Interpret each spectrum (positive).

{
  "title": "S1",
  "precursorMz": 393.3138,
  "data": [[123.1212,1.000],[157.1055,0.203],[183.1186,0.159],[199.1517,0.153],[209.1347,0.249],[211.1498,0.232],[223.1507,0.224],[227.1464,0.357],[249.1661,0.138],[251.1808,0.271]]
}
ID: Tentative composition C28H41O+. Some main peaks are unassigned, so the spectrum may be mixed. Eluted at 7.6 min.

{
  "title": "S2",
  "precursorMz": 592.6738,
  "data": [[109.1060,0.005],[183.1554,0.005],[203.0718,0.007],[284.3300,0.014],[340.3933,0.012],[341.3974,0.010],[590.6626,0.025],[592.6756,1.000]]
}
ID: The ion is C41H86N+. A better scan would help confirm this. Eluted at 8.3 min.

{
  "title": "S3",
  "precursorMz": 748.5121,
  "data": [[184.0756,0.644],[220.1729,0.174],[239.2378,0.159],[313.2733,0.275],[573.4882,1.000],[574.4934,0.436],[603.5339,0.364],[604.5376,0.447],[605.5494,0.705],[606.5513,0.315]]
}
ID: Tentative composition C39H75NO10P+. Eluted at 8.1 min.
Peak formulas, by exact mass: 239.2378: C16H31O+; 313.2733: C19H37O3+; 573.4882: C37H65O4+ (C2H10NO6P lost); 604.5376: C38H70NO4+ (CH5O6P lost)

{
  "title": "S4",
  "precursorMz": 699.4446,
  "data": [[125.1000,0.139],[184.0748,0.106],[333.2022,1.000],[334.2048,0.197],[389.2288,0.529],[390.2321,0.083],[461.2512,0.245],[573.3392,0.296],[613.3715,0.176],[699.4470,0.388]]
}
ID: Candidate ion formulas, none certain: C43H57F2N4O2+ (95% of fragment height). Eluted at 8.5 min.

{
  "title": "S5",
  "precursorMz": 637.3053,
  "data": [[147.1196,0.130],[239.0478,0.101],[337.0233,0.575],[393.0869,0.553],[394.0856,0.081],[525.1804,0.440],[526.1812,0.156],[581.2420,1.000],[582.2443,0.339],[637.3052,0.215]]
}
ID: Tentative composition C33H51O8P2+. Eluted at 7.5 min.
Candidates for C33H50O8P2 [M+H]+, with the chance of each: CC(C)(C)c1ccc(OP2(=O)OCC3(CO2)COP(=O)(Oc2ccc(C(C)(C)C)cc2C(C)(C)C)OC3)c(C(C)(C)C)c1: 47%; none of these: 53%
Peak formulas, by exact mass: 239.0478: C11H12O4P+; 393.0869: C15H23O8P2+; 525.1804: C25H35O8P2+ (C8H16 lost); 581.2420: C29H43O8P2+ (C4H8 lost); 637.3052: C33H51O8P2+ (precursor)

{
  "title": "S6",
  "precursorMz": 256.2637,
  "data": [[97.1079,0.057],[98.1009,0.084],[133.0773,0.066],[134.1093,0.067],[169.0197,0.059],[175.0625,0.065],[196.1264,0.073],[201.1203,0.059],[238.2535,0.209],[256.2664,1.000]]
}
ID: Tentative composition C16H34NO+. Eluted at 8.0 min.

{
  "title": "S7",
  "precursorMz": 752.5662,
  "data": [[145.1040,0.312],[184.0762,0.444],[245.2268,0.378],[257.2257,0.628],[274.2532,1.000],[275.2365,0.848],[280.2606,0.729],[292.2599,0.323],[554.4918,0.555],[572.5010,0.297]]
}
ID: Unassigned. Eluted at 8.3 min.

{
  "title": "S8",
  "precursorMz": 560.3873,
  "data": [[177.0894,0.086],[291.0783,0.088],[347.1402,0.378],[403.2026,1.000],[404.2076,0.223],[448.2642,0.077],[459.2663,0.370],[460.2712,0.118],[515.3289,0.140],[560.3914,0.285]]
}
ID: Tentative composition C31H55NNaO6+. A better scan would help confirm this. Some main peaks are unassigned, so the spectrum may be mixed. Eluted at 8.2 min.

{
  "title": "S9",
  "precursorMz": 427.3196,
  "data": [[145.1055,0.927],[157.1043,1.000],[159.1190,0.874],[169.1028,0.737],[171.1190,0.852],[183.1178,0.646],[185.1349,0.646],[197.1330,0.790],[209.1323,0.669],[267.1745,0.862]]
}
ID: The ion is C28H43O3+. Eluted at 8.0 min.
Peak formulas, by exact mass: 169.1028: C13H13+; 171.1190: C13H15+; 183.1178: C14H15+; 185.1349: C14H17+; 197.1330: C15H17+; 209.1323: C16H17+; 267.1745: C19H23O+ (C9H20O2 lost)

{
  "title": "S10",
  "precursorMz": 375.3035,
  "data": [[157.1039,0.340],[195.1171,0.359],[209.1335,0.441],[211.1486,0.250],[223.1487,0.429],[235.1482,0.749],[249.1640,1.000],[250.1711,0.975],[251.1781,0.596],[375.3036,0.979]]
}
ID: Tentative composition C28H39+. This ion alone may not settle the call. Eluted at 7.9 min.
Peak formulas, by exact mass: 195.1171: C15H15+ (C13H24 lost); 209.1335: C16H17+ (C12H22 lost); 211.1486: C16H19+ (C12H20 lost); 223.1487: C17H19+ (C11H20 lost); 235.1482: C18H19+ (C10H20 lost); 249.1640: C19H21+ (C9H18 lost); 250.1711: C19H22+•; 375.3036: C28H39+ (precursor)

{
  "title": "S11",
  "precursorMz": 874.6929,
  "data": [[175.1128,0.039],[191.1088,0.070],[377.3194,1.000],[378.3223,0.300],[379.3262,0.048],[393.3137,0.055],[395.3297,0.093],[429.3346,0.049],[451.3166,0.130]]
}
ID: Tentative composition C56H92NO6+. Eluted at 8.1 min.
Peak formulas, by exact mass: 191.1088: C12H15O2+; 377.3194: C28H41+

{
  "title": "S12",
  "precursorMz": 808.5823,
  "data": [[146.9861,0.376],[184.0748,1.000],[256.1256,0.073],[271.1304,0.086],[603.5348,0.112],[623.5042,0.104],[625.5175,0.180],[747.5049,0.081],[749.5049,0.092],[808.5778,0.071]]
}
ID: A weak lead: PC 38:5, C46H82NO8P, [M+H]+. A better scan would help confirm this. Eluted at 7.8 min.
Peak formulas, by exact mass: 146.9861: C4H4O4P+; 184.0748: C5H15NO4P+; 271.1304: C10H24O6P+; 603.5348: C39H71O4+

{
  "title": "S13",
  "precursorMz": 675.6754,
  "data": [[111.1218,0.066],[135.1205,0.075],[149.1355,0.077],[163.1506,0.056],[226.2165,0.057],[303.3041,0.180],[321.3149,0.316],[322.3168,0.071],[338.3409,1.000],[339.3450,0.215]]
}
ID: Tentative composition C44H87N2O2+. A better scan would help confirm this. Eluted at 8.4 min.

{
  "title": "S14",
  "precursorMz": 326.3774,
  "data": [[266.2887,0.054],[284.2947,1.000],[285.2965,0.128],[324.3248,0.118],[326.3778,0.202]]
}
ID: Tentative composition C22H48N+. A better scan would help confirm this. Some main peaks are unassigned, so the spectrum may be mixed. Eluted at 8.5 min.

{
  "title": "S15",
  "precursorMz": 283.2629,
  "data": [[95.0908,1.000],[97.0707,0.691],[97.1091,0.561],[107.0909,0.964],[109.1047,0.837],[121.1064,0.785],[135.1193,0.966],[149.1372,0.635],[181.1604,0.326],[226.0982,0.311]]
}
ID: Tentative composition C18H35O2+. A better scan would help confirm this. Some main peaks are unassigned, so the spectrum may be mixed. Eluted at 7.8 min.

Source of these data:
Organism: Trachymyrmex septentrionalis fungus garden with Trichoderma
MS platform: impact
Study design: Extracts of Trachymyrmex septentrionalis fungus garden and ants (adults, and treated groups) colonized or treated with three Trichoderma strains, compared with PBS control. The design aims to profile metabolites produced by Trichoderma in fungus gardens.
Preparation in this study: DCM:MeOH 2:1 extraction; UltiMate 3000 UPLC, Kinetex 1.7 um C18 column (50x2.1 mm), Maxis Q-TOF (Bruker) ESI positive MS/MS.
Extract: dichloromethane-methanol 2:1
Material: fungus garden
Treatment: Trichoderma sp. JKS1884
Study: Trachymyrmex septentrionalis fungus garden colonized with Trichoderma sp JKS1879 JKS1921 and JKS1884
